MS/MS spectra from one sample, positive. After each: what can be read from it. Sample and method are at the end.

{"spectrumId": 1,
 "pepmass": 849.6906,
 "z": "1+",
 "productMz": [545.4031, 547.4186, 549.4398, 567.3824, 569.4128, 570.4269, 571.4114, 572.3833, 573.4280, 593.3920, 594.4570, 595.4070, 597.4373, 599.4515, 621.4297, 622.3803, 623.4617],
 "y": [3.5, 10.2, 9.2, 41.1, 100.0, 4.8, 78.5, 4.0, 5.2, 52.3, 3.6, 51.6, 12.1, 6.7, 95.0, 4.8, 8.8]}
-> Ion formula C53H94NaO6+; adduct and structure open. This scan alone may not settle the call. Retention time: 26.6 min.

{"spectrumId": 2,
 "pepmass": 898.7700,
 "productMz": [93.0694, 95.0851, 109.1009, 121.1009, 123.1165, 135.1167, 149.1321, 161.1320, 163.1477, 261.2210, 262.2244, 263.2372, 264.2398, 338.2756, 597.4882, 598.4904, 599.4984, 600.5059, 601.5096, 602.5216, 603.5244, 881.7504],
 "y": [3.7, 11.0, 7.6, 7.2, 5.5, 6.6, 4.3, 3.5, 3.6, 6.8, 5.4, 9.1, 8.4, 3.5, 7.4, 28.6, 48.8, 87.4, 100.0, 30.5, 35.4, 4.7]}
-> Ion formula C57H102NO6+; adduct and structure open. The selected precursor is its M+2 isotope peak. Retention time: 26.6 min.

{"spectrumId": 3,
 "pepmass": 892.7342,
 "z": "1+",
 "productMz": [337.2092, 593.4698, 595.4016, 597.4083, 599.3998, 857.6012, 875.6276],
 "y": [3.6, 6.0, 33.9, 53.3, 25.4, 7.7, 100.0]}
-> Ion formula C57H98NO6+; adduct and structure open. This scan alone may not settle the call. Much of the strong signal is not assigned to this ion. Retention time: 25.8 min.

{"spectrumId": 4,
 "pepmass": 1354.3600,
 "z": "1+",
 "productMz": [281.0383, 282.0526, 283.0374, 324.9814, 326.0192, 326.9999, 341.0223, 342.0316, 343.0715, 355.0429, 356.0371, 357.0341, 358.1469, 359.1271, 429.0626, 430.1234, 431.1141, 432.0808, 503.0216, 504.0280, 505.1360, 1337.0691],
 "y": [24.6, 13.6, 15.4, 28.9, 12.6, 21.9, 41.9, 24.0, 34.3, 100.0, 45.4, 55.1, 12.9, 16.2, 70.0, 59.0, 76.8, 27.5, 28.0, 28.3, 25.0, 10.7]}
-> Likely siloxane background ion. This scan alone may not settle the call. (p = 0.93). Retention time: 26.2 min.

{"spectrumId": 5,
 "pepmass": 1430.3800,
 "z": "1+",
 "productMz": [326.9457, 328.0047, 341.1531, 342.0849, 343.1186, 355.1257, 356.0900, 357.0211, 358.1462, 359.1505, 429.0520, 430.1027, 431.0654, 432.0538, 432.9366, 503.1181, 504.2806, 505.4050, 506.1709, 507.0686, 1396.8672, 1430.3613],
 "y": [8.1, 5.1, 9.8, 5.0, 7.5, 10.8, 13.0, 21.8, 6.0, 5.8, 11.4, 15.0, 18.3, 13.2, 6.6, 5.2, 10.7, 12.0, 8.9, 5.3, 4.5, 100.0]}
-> Likely siloxane background ion. This scan alone may not settle the call. (p = 0.93). Retention time: 26.5 min.

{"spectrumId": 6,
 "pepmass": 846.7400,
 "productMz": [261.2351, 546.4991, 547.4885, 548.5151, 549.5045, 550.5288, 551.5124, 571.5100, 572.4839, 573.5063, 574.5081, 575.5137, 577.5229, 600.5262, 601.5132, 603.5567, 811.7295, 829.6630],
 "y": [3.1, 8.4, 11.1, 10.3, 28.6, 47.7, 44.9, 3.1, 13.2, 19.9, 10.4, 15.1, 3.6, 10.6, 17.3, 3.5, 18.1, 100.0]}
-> Best ion formula, uncertain: C53H98NO6+. The selected precursor is its M+2 isotope peak. Retention time: 26.7 min.

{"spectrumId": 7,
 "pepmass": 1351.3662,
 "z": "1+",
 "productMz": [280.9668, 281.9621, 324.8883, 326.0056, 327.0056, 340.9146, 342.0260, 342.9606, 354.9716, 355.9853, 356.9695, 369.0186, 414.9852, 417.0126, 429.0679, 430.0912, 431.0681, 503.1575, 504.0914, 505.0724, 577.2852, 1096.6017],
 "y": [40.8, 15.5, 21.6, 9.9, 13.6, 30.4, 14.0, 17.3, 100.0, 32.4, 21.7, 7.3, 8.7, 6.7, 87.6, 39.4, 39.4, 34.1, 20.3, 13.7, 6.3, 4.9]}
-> Likely siloxane background ion. This scan alone may not settle the call. (p = 0.93). Retention time: 26.3 min.

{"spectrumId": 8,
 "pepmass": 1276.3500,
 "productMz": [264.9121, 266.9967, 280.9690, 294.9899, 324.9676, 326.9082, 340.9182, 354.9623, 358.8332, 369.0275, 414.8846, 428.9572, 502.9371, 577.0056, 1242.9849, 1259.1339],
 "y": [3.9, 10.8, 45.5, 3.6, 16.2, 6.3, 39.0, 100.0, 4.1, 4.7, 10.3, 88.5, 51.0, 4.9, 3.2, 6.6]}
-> Likely siloxane background ion. This scan alone may not settle the call. (p = 0.93). Retention time: 25.9 min.

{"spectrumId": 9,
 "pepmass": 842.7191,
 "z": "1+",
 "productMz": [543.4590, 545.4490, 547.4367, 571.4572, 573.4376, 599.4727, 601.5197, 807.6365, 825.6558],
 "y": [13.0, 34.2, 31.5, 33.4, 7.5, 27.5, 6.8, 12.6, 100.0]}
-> Best ion formula, uncertain: C53H96NO6+. Retention time: 26.0 min.

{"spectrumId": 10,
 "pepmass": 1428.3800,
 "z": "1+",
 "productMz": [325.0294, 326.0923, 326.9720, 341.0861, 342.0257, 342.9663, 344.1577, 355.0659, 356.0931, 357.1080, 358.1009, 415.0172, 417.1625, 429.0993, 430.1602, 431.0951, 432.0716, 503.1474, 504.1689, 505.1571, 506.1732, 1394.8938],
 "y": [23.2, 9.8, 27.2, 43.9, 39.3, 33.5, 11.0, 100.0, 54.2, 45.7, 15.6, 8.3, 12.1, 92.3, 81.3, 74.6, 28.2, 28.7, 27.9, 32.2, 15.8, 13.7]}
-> Likely siloxane background ion. This scan alone may not settle the call. (p = 0.93). Retention time: 26.5 min.

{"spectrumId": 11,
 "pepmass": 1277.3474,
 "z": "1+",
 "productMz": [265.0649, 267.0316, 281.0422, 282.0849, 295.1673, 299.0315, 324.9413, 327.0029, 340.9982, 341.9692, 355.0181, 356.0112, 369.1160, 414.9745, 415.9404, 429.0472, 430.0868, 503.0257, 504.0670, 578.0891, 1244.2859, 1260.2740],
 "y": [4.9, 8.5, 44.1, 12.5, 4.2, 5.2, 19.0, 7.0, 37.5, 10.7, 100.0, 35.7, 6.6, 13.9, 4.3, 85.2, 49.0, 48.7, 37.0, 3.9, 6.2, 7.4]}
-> Likely siloxane background ion. This scan alone may not settle the call. (p = 0.93). Retention time: 25.9 min.

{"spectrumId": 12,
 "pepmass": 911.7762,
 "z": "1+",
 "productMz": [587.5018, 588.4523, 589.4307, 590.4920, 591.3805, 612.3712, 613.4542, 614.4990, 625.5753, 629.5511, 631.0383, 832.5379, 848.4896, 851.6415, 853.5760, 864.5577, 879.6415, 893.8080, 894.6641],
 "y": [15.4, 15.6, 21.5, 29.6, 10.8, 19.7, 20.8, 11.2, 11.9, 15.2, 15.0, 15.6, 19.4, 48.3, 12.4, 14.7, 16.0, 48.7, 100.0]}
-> Best ion formula, uncertain: C57H103N2O6+. This ion alone may not settle the call. Retention time: 26.6 min.

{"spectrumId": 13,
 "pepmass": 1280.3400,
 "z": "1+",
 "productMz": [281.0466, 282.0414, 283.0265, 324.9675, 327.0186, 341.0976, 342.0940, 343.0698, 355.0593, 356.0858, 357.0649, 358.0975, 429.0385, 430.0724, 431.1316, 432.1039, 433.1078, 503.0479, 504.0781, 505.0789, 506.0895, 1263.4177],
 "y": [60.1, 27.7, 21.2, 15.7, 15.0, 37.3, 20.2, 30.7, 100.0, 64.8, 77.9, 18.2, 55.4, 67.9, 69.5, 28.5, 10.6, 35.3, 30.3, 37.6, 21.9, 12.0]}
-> Likely siloxane background ion. This scan alone may not settle the call. (p = 0.92). Retention time: 25.9 min.

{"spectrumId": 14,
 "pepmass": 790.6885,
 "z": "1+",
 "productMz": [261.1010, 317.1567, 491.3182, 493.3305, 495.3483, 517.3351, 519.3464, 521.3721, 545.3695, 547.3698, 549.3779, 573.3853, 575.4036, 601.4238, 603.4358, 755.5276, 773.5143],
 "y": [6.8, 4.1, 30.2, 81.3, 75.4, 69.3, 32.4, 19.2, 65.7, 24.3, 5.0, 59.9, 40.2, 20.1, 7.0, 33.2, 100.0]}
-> Best ion formula, uncertain: C49H92NO6+. Much of the strong signal is not assigned to this ion. Retention time: 26.0 min.

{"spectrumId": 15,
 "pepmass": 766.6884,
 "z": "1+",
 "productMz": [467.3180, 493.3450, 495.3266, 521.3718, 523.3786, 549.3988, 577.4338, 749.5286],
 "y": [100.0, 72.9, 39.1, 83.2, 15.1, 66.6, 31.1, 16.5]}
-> Best ion formula, uncertain: C47H92NO6+. Much of the strong signal is not assigned to this ion. Retention time: 26.3 min.

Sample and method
Sample origin: Homo sapiens
Mass spectrometer: LTQ Velos ETD
Method: LC-MS/MS lipidomics, positive mode
Material: blood plasma
Clinical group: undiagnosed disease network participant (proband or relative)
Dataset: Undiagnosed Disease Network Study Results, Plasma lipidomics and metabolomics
